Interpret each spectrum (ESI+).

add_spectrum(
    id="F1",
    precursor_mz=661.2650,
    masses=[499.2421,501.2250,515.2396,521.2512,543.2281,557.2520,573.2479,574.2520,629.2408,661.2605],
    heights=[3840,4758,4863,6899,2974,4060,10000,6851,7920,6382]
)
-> No confident formula. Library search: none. Observed at 6.9 min.

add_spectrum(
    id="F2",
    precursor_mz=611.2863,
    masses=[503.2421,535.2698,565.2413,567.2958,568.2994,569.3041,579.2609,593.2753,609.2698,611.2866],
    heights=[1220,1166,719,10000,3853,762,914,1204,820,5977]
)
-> C35H39N4O6+; most likely C35H38N4O6 as [M+H]+. No structure assigned. Estimated probability 0.86. Observed at 7.0 min.
Assigned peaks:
- 611.2866 C35H39N4O6+ precursor
- 593.2753 C35H37N4O5+
- 579.2609 C34H35N4O5+
- 567.2958 C34H39N4O4+
- 565.2413 C33H33N4O5+
- 535.2698 C33H35N4O3+
Possible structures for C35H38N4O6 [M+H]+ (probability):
- CCC1c2cc3[nH]c4c(c3C)C(=O)C(C(=O)O)c4c3nc(cc4[nH]c(cc(n2)C1C)c(C(C)=O)c4C)C(C)C3CCC(=O)OC 0.23
- not listed 0.77

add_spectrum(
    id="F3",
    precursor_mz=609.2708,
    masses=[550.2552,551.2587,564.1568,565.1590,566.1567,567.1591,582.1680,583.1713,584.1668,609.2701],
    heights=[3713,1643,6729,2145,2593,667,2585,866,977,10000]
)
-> Ion formula probably C32H42NaO10+. Observed at 7.1 min.

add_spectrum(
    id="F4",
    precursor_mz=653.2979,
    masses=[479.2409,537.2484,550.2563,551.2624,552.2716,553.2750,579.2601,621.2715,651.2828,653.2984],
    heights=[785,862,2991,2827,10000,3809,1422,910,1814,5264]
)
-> C37H41N4O7+; most likely C37H40N4O7 as [M+H]+. No structure assigned. Observed at 7.2 min.

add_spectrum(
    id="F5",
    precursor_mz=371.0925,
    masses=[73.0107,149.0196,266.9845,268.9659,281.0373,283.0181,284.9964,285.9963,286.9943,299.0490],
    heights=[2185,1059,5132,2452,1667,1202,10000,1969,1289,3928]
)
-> Probably not a sample metabolite as such: iron adduct ion, FeC14H23N2O6+. A better scan would help confirm this. Estimated probability 0.70. Observed at 7.2 min.

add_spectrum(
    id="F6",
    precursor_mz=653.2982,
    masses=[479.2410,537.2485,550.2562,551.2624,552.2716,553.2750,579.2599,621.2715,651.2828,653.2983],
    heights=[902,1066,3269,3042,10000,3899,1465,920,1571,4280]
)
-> C37H41N4O7+; most likely C37H40N4O7 as [M+H]+. No structure assigned. Observed at 7.2 min.

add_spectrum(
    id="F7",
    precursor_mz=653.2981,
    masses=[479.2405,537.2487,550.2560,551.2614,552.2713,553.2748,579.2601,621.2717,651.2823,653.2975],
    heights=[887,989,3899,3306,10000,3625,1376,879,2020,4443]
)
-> C37H41N4O7+; most likely C37H40N4O7 as [M+H]+. No structure assigned. Observed at 7.2 min.

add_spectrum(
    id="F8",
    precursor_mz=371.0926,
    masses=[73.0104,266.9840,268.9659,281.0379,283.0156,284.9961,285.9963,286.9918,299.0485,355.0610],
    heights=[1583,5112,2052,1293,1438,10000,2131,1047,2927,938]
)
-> Probably not a sample metabolite as such: iron adduct ion, FeC14H23N2O6+. A better scan would help confirm this. Estimated probability 0.73. Observed at 7.2 min.

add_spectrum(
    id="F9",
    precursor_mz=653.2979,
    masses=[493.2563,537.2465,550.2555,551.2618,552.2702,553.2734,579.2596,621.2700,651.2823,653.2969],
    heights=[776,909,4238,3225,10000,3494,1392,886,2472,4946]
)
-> C37H41N4O7+; most likely C37H40N4O7 as [M+H]+. No structure assigned. Observed at 7.2 min.

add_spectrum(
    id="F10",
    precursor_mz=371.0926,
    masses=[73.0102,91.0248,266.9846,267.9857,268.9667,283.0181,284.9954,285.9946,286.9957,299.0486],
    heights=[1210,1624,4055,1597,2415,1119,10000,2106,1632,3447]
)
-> Probably not a sample metabolite as such: iron adduct ion, FeC14H23N2O6+. A better scan would help confirm this. Estimated probability 0.71. Observed at 7.3 min.

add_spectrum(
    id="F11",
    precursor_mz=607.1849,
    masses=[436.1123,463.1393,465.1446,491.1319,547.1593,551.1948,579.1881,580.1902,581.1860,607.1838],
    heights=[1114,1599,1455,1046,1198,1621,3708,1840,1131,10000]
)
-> Neutral losses: CO to 579.1881, C2H4O2 to 547.1593. No confident formula. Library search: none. Observed at 7.3 min.

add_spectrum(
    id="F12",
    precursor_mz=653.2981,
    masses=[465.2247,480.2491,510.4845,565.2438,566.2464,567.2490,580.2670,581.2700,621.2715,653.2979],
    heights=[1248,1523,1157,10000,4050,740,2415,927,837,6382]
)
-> Ion formula probably C37H41N4O7+. A better scan would help confirm this. Estimated probability 0.70. Observed at 7.4 min.
Assigned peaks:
- 653.2979 C37H41N4O7+ precursor
- 621.2715 C36H37N4O6+
- 580.2670 C36H38NO6+
- 565.2438 C33H33N4O5+

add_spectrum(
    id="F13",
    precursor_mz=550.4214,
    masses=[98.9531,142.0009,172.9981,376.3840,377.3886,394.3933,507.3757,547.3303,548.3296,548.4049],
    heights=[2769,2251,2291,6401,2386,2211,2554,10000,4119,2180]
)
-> No confident formula. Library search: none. Observed at 7.4 min.

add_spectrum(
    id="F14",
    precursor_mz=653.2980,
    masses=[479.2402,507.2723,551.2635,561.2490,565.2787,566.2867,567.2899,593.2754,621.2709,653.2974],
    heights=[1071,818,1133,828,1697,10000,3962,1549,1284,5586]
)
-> C37H41N4O7+; most likely C37H40N4O7 as [M+H]+. No structure assigned. Observed at 7.7 min.

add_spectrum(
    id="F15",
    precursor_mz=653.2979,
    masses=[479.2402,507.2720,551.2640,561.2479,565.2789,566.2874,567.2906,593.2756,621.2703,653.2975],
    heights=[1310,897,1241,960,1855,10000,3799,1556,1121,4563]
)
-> C37H41N4O7+; most likely C37H40N4O7 as [M+H]+. No structure assigned. Observed at 7.7 min.

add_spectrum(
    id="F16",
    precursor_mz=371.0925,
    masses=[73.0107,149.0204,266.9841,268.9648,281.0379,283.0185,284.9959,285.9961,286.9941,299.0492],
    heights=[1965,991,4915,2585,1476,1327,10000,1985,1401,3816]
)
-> Probably not a sample metabolite as such: iron adduct ion, FeC14H23N2O6+. A better scan would help confirm this. Estimated probability 0.73. Observed at 7.8 min.

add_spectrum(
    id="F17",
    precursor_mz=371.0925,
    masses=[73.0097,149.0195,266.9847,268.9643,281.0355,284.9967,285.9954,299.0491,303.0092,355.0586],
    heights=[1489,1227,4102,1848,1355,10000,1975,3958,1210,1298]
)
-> Probably not a sample metabolite as such: iron adduct ion, FeC14H23N2O6+. A better scan would help confirm this. Estimated probability 0.71. Observed at 7.9 min.

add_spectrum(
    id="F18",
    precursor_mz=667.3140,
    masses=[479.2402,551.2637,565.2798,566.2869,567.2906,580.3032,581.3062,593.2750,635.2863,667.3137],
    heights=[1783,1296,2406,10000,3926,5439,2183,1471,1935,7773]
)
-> Ion formula probably C38H43N4O7+. Observed at 7.9 min.

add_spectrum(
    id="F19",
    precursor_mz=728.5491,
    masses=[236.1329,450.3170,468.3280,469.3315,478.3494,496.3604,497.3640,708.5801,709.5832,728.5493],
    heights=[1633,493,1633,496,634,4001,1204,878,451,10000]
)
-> Ion formula probably C44H74NO7+. Observed at 8.2 min.
Assigned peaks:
- 728.5493 C44H74NO7+ precursor
- 496.3604 C28H50NO6+
- 478.3494 C28H48NO5+
- 468.3280 C26H46NO6+

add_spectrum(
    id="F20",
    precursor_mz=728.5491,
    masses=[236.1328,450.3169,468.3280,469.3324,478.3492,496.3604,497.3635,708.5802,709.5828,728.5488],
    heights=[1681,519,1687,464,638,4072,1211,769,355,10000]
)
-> Ion formula probably C44H74NO7+. Observed at 8.3 min.
Assigned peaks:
- 728.5488 C44H74NO7+ precursor
- 496.3604 C28H50NO6+
- 478.3492 C28H48NO5+
- 468.3280 C26H46NO6+

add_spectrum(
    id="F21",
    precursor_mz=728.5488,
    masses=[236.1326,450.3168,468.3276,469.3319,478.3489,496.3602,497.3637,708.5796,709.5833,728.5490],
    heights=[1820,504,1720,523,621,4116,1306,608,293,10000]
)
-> Ion formula probably C44H74NO7+. Observed at 8.3 min.
Assigned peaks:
- 728.5490 C44H74NO7+ precursor
- 496.3602 C28H50NO6+
- 478.3489 C28H48NO5+
- 468.3276 C26H46NO6+

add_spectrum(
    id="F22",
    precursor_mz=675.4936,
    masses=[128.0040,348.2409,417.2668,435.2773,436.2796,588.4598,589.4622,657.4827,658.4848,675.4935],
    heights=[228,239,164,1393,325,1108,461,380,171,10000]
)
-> [M+Na]+ of C37H68N2O7; a weak lead is CC(C)CCCCCCCC=CCCC(=O)OC(CCCCCCCCCCCC(C)C)CC(=O)NCC(=O)NC(CO)C(=O)O or something close to it. Estimated probability 0.52. Observed at 8.9 min.
Assigned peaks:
- 675.4935 C37H68N2NaO7+ precursor
- 657.4827 C37H66N2NaO6+
- 435.2773 C25H39O6+
Possible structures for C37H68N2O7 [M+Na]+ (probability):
- CC(C)CCCCCCCC=CCCC(=O)OC(CCCCCCCCCCCC(C)C)CC(=O)NCC(=O)NC(CO)C(=O)O 0.38
- CCCCCC=CCCCCCCCC(=O)OC(CCCCCCCC)CCCCCCCC(=O)NCC(=O)NC(CO)C(=O)O 0.13
- CCCCCC=CCCCCCCCC(=O)OC(CCCCCCC)CCCCCCCCC(=O)NCC(=O)NC(CO)C(=O)O (in silico) 0.03
- not listed 0.46

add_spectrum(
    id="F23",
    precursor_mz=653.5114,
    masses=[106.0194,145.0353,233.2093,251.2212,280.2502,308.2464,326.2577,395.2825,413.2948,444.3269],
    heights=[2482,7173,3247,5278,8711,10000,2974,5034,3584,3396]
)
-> Composition C37H69N2O7+; not identified further. This ion alone may not settle the call. Observed at 8.9 min.

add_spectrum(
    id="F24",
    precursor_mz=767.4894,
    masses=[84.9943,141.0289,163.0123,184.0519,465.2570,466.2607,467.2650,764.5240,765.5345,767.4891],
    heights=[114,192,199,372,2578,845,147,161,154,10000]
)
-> Ion formula probably C40H73NaO10P+. Observed at 9.0 min.
Assigned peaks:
- 767.4891 C40H73NaO10P+ precursor
- 163.0123 C3H9NaO4P+

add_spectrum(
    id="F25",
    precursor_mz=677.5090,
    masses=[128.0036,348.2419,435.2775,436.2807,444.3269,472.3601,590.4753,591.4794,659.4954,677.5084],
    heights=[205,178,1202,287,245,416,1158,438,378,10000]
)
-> C37H70N2NaO7+; most likely C37H70N2O7 as [M+Na]+. No structure assigned. Estimated probability 0.94. Observed at 9.2 min.
Assigned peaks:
- 677.5084 C37H70N2NaO7+ precursor
- 659.4954 C37H68N2NaO6+
- 444.3269 C22H47NNaO6+
Possible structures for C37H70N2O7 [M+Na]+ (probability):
- CC(C)CCCCCCCCCCCC(=O)OC(CCCCCCCCCCCC(C)C)CC(=O)NCC(=O)NC(CO)C(=O)O 0.48
- NAGlySer 15:0/17:0, CCCCCCCCCCCCCCC(=O)OC(CCCCCCCC)CCCCCCCC(=O)NCC(=O)NC(CO)C(=O)O 0.07
- CCCC(C)CCCCCCCCCC(CC(=O)NCC(=O)NC(CO)C(=O)O)OC(=O)CCCCCCCCCCCC(C)C 0.05
- not listed 0.40

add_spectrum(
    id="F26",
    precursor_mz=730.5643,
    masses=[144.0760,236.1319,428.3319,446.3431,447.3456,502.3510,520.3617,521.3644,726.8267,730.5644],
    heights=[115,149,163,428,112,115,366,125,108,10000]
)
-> No confident formula. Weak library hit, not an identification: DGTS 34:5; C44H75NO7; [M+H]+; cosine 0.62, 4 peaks. Observed at 9.6 min.

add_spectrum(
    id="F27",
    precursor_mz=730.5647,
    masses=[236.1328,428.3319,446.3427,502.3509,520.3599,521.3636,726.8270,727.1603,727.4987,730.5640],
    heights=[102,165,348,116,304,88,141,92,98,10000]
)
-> No confident formula. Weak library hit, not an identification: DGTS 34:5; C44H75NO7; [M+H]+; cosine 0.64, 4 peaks. Observed at 9.6 min.

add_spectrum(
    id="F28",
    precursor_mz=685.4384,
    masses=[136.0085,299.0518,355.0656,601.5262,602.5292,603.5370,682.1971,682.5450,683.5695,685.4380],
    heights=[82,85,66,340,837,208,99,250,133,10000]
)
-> Composition C42H63NaO4P+; not identified further. This ion alone may not settle the call. Observed at 10.1 min.

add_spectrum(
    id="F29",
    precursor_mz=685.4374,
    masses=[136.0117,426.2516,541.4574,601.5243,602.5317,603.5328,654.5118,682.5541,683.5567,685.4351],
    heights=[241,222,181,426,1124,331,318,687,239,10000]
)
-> Ion formula probably C42H63NaO4P+. This ion alone may not settle the call. Observed at 10.2 min.

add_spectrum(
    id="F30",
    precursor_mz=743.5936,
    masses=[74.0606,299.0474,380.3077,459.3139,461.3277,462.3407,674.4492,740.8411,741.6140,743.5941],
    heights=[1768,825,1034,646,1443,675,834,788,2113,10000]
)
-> Fragments with one fitting formula: 74.0606 C3H8NO+. No confident formula. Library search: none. Observed at 10.5 min.

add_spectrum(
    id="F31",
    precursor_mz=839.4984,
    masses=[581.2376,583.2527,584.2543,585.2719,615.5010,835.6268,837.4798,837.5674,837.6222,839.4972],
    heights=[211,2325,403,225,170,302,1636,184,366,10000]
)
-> Ion formula probably C46H72NaO12+. Observed at 10.9 min.

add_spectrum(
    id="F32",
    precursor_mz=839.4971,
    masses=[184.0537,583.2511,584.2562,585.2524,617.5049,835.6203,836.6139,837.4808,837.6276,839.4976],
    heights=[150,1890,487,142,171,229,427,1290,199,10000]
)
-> Ion formula probably C46H72NaO12+. Observed at 10.9 min.

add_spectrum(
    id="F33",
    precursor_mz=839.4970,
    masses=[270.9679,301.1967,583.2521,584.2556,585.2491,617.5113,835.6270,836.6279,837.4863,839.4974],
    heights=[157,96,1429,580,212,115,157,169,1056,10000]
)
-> Ion formula probably C46H72NaO12+. Estimated probability 0.85. Observed at 11.0 min.
Assigned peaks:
- 839.4974 C46H72NaO12+ precursor
- 583.2521 C30H40NaO10+
- 270.9679 C7H4NaO10+

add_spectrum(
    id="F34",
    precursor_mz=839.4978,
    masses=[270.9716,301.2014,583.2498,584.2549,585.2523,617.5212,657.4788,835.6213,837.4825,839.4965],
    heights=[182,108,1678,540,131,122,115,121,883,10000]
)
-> Ion formula probably C46H72NaO12+. Likely class: Steroids and steroid derivatives. Estimated probability 0.85. Observed at 11.0 min.
Assigned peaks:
- 839.4965 C46H72NaO12+ precursor
- 583.2498 C30H40NaO10+
- 301.2014 C16H29O5+

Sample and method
Sample origin: Rivulariaceae (cyanobacteria)
Instrument: maXis
Method: C18 reversed phase LC-MS/MS, maXis Q-TOF, ESI
Title: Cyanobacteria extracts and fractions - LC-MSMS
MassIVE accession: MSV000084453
